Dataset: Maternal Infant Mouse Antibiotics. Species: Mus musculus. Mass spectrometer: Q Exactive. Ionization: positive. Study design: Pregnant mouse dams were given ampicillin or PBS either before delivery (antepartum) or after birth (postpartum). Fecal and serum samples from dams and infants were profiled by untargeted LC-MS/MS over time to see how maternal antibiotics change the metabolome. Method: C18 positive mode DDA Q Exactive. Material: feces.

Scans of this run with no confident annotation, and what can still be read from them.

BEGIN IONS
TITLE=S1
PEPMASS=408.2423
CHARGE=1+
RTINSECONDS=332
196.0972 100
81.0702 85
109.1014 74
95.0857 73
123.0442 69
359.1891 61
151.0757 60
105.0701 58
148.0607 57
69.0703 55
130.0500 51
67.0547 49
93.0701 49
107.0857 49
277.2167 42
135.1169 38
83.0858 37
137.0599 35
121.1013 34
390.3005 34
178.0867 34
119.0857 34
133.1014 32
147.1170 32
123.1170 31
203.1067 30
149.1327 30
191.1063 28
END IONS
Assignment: Tentative composition C19H38NO6S+. A better scan would help confirm this. (p = 0.78).
Assigned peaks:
- 359.1891 C18H31O5S+ (CH7NO lost)
- 277.2167 C18H29O2+
- 203.1067 C13H15O2+
- 196.0972 C10H14NO3+
- 191.1063 C12H15O2+
- 178.0867 C10H12NO2+
- 151.0757 C9H11O2+
- 149.1327 C11H17+
- 147.1170 C11H15+
- 137.0599 C8H9O2+
- 135.1169 C10H15+
- 133.1014 C10H13+
- 123.1170 C9H15+
- 123.0442 C7H7O2+
- 119.0857 C9H11+
- 109.1014 C8H13+
- 107.0857 C8H11+
- 105.0701 C8H9+
- 95.0857 C7H11+
- 93.0701 C7H9+
- 83.0858 C6H11+
- 81.0702 C6H9+
- 69.0703 C5H9+
- 67.0547 C5H7+

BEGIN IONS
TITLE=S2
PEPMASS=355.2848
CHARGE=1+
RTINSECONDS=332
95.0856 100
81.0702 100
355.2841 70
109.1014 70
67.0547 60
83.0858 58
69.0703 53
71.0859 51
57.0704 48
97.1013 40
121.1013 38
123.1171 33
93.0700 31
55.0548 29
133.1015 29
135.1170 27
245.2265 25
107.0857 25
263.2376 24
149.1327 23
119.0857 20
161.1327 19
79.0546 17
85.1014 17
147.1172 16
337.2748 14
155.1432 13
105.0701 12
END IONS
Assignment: Ion C21H39O4+, likely [M+H]+ of C21H38O4; structure open. (p = 0.96).
Assigned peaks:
- 355.2841 C21H39O4+ (precursor)
- 337.2748 C21H37O3+ (H2O lost)
- 263.2376 C18H31O+ (C3H8O3 lost)
- 245.2265 C18H29+
- 161.1327 C12H17+
- 155.1432 C10H19O+
- 149.1327 C11H17+
- 147.1172 C11H15+
- 135.1170 C10H15+
- 133.1015 C10H13+
- 123.1171 C9H15+
- 119.0857 C9H11+
- 109.1014 C8H13+
- 107.0857 C8H11+
- 105.0701 C8H9+
- 97.1013 C7H13+
- 95.0856 C7H11+
- 93.0700 C7H9+
- 85.1014 C6H13+
- 83.0858 C6H11+
- 81.0702 C6H9+
- 79.0546 C6H7+
- 71.0859 C5H11+
- 69.0703 C5H9+
- 67.0547 C5H7+
- 57.0704 C4H9+
- 55.0548 C4H7+

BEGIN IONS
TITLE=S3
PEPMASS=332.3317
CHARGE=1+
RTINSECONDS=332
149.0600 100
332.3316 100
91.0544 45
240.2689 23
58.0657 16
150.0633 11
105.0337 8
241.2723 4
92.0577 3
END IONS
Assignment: Ion formula C23H42N+; adduct and structure open.

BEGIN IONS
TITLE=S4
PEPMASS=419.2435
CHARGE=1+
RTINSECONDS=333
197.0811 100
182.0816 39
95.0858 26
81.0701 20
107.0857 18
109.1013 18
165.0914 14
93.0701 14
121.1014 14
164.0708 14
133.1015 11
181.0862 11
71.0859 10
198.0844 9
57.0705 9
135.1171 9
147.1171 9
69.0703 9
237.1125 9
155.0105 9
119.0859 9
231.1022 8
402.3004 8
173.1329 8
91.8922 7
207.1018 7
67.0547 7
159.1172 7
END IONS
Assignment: Tentative composition C24H35O6+. (p = 0.80).
Assigned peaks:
- 237.1125 C13H17O4+
- 231.1022 C14H15O3+
- 207.1018 C12H15O3+
- 197.0811 C10H13O4+
- 181.0862 C10H13O3+
- 173.1329 C13H17+
- 165.0914 C10H13O2+
- 159.1172 C12H15+
- 147.1171 C11H15+
- 135.1171 C10H15+
- 133.1015 C10H13+
- 119.0859 C9H11+
- 109.1013 C8H13+
- 107.0857 C8H11+
- 95.0858 C7H11+
- 93.0701 C7H9+
- 81.0701 C6H9+
- 71.0859 C5H11+
- 69.0703 C5H9+
- 67.0547 C5H7+
- 57.0705 C4H9+

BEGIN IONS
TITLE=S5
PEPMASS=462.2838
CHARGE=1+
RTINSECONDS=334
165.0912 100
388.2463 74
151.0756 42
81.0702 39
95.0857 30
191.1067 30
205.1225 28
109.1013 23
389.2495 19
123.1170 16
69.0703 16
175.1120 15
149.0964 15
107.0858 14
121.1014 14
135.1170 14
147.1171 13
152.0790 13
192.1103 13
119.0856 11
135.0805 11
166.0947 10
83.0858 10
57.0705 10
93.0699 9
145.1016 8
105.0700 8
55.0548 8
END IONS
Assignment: Low-mass fragments fit 165.0912 C10H13O2+, 151.0756 C9H11O2+, 149.0964 C10H13O+, 147.1171 C11H15+, 145.1016 C11H13+, 135.1170 C10H15+, 135.0805 C9H11O+, 123.1170 C9H15+, 119.0856 C9H11+, 109.1013 C8H13+, 107.0858 C8H11+, 105.0700 C8H9+, 95.0857 C7H11+, 93.0699 C7H9+, 83.0858 C6H11+, 81.0702 C6H9+, 69.0703 C5H9+.

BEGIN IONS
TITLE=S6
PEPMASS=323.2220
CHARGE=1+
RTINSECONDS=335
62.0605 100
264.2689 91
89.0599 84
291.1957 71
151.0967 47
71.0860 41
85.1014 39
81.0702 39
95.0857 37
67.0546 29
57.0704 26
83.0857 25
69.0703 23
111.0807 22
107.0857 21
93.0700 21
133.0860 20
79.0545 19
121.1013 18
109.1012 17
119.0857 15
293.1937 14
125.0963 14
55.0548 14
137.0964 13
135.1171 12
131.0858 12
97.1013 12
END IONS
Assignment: Ion formula C19H31O4+; adduct and structure open. (p = 0.98).
Assigned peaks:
- 291.1957 C18H27O3+ (CH4O lost)
- 151.0967 C6H15O4+
- 137.0964 C9H13O+
- 135.1171 C10H15+
- 131.0858 C10H11+
- 125.0963 C8H13O+
- 119.0857 C9H11+
- 111.0807 C7H11O+
- 109.1012 C8H13+
- 107.0857 C8H11+
- 97.1013 C7H13+
- 95.0857 C7H11+
- 93.0700 C7H9+
- 85.1014 C6H13+
- 83.0857 C6H11+
- 81.0702 C6H9+
- 79.0545 C6H7+
- 71.0860 C5H11+
- 69.0703 C5H9+
- 67.0546 C5H7+
- 57.0704 C4H9+
- 55.0548 C4H7+

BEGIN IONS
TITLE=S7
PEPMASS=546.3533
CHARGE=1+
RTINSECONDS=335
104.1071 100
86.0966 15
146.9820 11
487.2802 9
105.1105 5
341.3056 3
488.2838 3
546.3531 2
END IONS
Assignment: Ion C26H54NNaO7P+, likely [M+Na]+ of C26H54NO7P; structure open. Likely class: Glycerophospholipids. (p = 0.99).
Assigned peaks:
- 546.3531 C26H54NNaO7P+ (precursor)
- 487.2802 C23H45NaO7P+ (C3H9N lost)
- 146.9820 C2H5NaO4P+
- 104.1071 C5H14NO+
- 86.0966 C5H12N+

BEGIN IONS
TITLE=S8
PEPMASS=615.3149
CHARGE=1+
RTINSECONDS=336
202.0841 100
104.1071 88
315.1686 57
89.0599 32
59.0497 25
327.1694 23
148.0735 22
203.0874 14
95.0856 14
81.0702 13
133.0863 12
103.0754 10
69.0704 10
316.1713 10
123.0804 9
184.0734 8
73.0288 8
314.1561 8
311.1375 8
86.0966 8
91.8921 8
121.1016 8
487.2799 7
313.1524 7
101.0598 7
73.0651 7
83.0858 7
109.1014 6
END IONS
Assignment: Ion C33H44N4NaO6+, likely [M+Na]+ of C33H44N4O6; structure open. Likely class: Tetrapyrroles and derivatives. A better scan would help confirm this. (p = 0.88).
Chance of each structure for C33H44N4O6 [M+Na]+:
- C=CC1=C(C)C(Cc2[nH]c(CC3=C(CCC(=O)O)C(C)C(=CC4NC(=O)C(C)C4CC)N3)c(CCC(=O)O)c2C)NC1=O: 12%
- none of these: 88%
Assigned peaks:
- 327.1694 C17H24N2NaO3+
- 315.1686 C16H24N2NaO3+
- 313.1524 C16H22N2NaO3+
- 311.1375 C16H20N2NaO3+
- 202.0841 C10H13NNaO2+
- 184.0734 C10H11NNaO+
- 148.0735 C7H11NNaO+
- 123.0804 C8H11O+
- 109.1014 C8H13+
- 104.1071 C5H14NO+
- 103.0754 C5H11O2+
- 101.0598 C5H9O2+
- 95.0856 C7H11+
- 86.0966 C5H12N+
- 83.0858 C6H11+
- 81.0702 C6H9+
- 73.0651 C4H9O+
- 73.0288 C3H5O2+
- 69.0704 C5H9+
- 59.0497 C3H7O+

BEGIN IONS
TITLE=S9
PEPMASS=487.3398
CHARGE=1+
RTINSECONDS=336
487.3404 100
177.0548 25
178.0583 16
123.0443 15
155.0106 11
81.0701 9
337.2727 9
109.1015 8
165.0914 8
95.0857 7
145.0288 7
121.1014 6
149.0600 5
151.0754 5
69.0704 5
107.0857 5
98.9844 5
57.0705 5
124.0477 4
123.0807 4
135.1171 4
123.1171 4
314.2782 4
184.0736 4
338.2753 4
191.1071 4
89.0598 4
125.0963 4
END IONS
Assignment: Tentative composition C28H48NaO5+. A better scan would help confirm this. (p = 0.72).
Assigned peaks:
- 487.3404 C28H48NaO5+ (precursor)
- 337.2727 C19H38NaO3+
- 191.1071 C12H15O2+
- 184.0736 C9H12O4+•
- 177.0548 C10H9O3+
- 165.0914 C10H13O2+
- 151.0754 C9H11O2+
- 149.0600 C9H9O2+
- 145.0288 C9H5O2+
- 135.1171 C10H15+
- 125.0963 C8H13O+
- 123.1171 C9H15+
- 123.0807 C8H11O+
- 123.0443 C7H7O2+
- 109.1015 C8H13+
- 107.0857 C8H11+
- 95.0857 C7H11+
- 81.0701 C6H9+
- 69.0704 C5H9+
- 57.0705 C4H9+

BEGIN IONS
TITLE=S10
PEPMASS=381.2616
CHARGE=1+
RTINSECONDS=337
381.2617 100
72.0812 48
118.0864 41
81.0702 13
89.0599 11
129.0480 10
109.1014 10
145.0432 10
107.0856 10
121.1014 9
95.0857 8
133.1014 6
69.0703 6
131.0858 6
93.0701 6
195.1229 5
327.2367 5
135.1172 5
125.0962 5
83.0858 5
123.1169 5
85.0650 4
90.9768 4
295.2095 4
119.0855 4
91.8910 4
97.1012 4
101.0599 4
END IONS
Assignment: Ion formula C20H38NaO5+; adduct and structure open. This ion alone may not settle the call.

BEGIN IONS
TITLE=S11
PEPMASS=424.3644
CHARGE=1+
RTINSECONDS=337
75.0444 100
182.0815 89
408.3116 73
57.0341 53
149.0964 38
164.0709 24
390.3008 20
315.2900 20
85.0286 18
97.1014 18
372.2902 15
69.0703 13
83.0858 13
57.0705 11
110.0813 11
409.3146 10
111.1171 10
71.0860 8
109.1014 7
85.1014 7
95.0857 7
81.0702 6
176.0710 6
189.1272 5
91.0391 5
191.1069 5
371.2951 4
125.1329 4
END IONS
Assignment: Ion C22H50NO6+, likely [M+NH4]+ of C22H46O6; structure open. (p = 0.72).
Chance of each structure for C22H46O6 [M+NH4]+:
- 3-[16-(2,3-dihydroxypropoxy)hexadecoxy]propane-1,2-diol, OCC(O)COCCCCCCCCCCCCCCCCOCC(O)CO: 26%
- none of these: 74%
Assigned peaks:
- 315.2900 C19H39O3+
- 189.1272 C13H17O+
- 149.0964 C10H13O+
- 125.1329 C9H17+
- 111.1171 C8H15+
- 109.1014 C8H13+
- 97.1014 C7H13+
- 95.0857 C7H11+
- 91.0391 C3H7O3+
- 85.1014 C6H13+
- 85.0286 C4H5O2+
- 83.0858 C6H11+
- 81.0702 C6H9+
- 75.0444 C3H7O2+
- 71.0860 C5H11+
- 69.0703 C5H9+
- 57.0705 C4H9+
- 57.0341 C3H5O+

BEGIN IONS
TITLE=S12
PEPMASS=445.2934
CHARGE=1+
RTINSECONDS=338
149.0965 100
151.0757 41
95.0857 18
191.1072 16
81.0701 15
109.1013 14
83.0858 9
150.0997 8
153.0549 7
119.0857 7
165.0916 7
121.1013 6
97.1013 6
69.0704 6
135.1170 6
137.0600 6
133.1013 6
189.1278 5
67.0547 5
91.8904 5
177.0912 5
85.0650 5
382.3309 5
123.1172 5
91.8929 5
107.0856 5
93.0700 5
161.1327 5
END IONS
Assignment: Tentative composition C22H46KO6+. This ion alone may not settle the call. (p = 0.69).
Assigned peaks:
- 189.1278 C13H17O+
- 165.0916 C10H13O2+
- 161.1327 C12H17+
- 151.0757 C9H11O2+
- 149.0965 C10H13O+
- 137.0600 C8H9O2+
- 135.1170 C10H15+
- 133.1013 C10H13+
- 123.1172 C9H15+
- 119.0857 C9H11+
- 109.1013 C8H13+
- 107.0856 C8H11+
- 97.1013 C7H13+
- 95.0857 C7H11+
- 93.0700 C7H9+
- 85.0650 C5H9O+
- 83.0858 C6H11+
- 81.0701 C6H9+
- 69.0704 C5H9+
- 67.0547 C5H7+

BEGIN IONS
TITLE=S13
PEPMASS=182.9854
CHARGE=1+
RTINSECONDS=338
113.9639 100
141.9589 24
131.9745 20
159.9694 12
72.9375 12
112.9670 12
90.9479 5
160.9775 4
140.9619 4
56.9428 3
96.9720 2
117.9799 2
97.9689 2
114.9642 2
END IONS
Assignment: Likely inorganic or metal-containing ion. (p = 0.80)

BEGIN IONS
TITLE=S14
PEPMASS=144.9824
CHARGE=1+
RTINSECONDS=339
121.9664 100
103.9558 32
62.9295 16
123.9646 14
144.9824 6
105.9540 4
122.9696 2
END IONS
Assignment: Likely inorganic or metal-containing ion. (p = 0.80)

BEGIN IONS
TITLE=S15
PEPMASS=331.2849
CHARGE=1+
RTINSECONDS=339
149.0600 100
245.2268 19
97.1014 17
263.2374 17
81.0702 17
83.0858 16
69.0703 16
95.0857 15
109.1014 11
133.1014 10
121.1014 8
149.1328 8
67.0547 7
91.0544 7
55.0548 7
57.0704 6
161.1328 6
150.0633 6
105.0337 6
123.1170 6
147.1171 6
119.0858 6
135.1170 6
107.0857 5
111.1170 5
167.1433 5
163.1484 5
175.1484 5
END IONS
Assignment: Ion C19H39O4+, likely [M+H]+ of C19H38O4; structure open. Likely class: Fatty Acyls. (p = 0.99).
Chance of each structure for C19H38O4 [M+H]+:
- methyl 9,18-dihydroxyoctadecanoate, COC(=O)CCCCCCCC(O)CCCCCCCCCO: 14%
- methyl 10,18-dihydroxyoctadecanoate, COC(=O)CCCCCCCCC(O)CCCCCCCCO: 13%
- methyl 9,10-dihydroxyoctadecanoate, CCCCCCCCC(O)C(O)CCCCCCCC(=O)OC: 4%
- none of these: 69%
Assigned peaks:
- 263.2374 C18H31O+ (CH8O3 lost)
- 245.2268 C18H29+ (CH10O4 lost)
- 175.1484 C13H19+
- 167.1433 C11H19O+
- 163.1484 C12H19+
- 161.1328 C12H17+
- 149.1328 C11H17+
- 147.1171 C11H15+
- 135.1170 C10H15+
- 133.1014 C10H13+
- 123.1170 C9H15+
- 119.0858 C9H11+
- 111.1170 C8H15+
- 109.1014 C8H13+
- 107.0857 C8H11+
- 97.1014 C7H13+
- 95.0857 C7H11+
- 91.0544 C7H7+
- 83.0858 C6H11+
- 81.0702 C6H9+
- 69.0703 C5H9+
- 67.0547 C5H7+
- 57.0704 C4H9+
- 55.0548 C4H7+

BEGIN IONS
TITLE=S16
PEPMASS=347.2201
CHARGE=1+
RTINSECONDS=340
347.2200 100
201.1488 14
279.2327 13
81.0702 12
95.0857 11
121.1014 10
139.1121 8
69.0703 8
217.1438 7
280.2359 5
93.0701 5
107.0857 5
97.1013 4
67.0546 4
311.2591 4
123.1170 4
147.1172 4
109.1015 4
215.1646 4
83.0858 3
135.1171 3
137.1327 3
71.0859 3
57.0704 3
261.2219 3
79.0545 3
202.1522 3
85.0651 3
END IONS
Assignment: Tentative composition C19H32NaO4+. (p = 0.54).
Assigned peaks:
- 347.2200 C19H32NaO4+ (precursor)
- 279.2327 C18H31O2+ (CHNaO2 lost)
- 261.2219 C18H29O+ (CH3NaO3 lost)
- 217.1438 C11H21O4+
- 215.1646 C12H23O3+
- 201.1488 C11H21O3+
- 147.1172 C11H15+
- 139.1121 C9H15O+
- 137.1327 C10H17+
- 135.1171 C10H15+
- 123.1170 C9H15+
- 109.1015 C8H13+
- 107.0857 C8H11+
- 97.1013 C7H13+
- 95.0857 C7H11+
- 93.0701 C7H9+
- 85.0651 C5H9O+
- 83.0858 C6H11+
- 81.0702 C6H9+
- 79.0545 C6H7+
- 71.0859 C5H11+
- 69.0703 C5H9+
- 67.0546 C5H7+
- 57.0704 C4H9+

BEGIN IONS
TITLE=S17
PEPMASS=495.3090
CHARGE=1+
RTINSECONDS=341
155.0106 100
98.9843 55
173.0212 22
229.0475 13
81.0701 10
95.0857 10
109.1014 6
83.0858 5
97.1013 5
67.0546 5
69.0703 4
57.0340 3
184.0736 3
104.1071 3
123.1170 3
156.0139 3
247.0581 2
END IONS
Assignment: Ion C24H48O8P+, likely [M+H]+ of C24H47O8P; structure open. Likely class: Glycerophospholipids. (p = 0.99).
Assigned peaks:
- 229.0475 C6H14O7P+
- 173.0212 C3H10O6P+
- 155.0106 C3H8O5P+
- 109.1014 C8H13+
- 98.9843 H4O4P+
- 97.1013 C7H13+
- 95.0857 C7H11+
- 83.0858 C6H11+
- 81.0701 C6H9+
- 69.0703 C5H9+
- 67.0546 C5H7+

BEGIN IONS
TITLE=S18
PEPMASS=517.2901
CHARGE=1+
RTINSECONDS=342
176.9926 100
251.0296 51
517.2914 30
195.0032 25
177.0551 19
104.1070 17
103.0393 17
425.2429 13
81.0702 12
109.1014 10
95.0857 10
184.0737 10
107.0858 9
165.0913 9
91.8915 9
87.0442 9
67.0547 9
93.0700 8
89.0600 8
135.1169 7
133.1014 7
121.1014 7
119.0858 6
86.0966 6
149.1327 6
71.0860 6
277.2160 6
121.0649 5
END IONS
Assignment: A weak lead: LPG O-18:2, C24H47O8P, [M+Na]+. (p = 0.65).
Assigned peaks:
- 517.2914 C24H47NaO8P+ (precursor)
- 425.2429 C21H39NaO5P+ (C3H8O3 lost)
- 277.2160 C18H29O2+
- 251.0296 C6H13NaO7P+
- 195.0032 C3H9NaO6P+
- 177.0551 C10H9O3+
- 176.9926 C3H7NaO5P+
- 165.0913 C10H13O2+
- 149.1327 C11H17+
- 135.1169 C10H15+
- 133.1014 C10H13+
- 121.0649 C8H9O+
- 119.0858 C9H11+
- 109.1014 C8H13+
- 107.0858 C8H11+
- 103.0393 C4H7O3+
- 95.0857 C7H11+
- 93.0700 C7H9+
- 89.0600 C4H9O2+
- 87.0442 C4H7O2+
- 81.0702 C6H9+
- 71.0860 C5H11+
- 67.0547 C5H7+

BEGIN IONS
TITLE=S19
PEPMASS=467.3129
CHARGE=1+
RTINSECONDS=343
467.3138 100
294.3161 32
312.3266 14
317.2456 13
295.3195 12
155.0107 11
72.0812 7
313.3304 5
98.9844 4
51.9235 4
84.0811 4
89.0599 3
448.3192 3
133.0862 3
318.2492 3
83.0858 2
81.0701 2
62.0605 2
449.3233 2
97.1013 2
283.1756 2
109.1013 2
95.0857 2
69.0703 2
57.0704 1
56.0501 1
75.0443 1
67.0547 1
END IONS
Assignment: Low-mass fragments fit 133.0862 C6H13O3+, 97.1013 C7H13+, 89.0599 C4H9O2+, 84.0811 C5H10N+, 83.0858 C6H11+, 81.0701 C6H9+, 72.0812 C4H10N+, 62.0605 C2H8NO+.
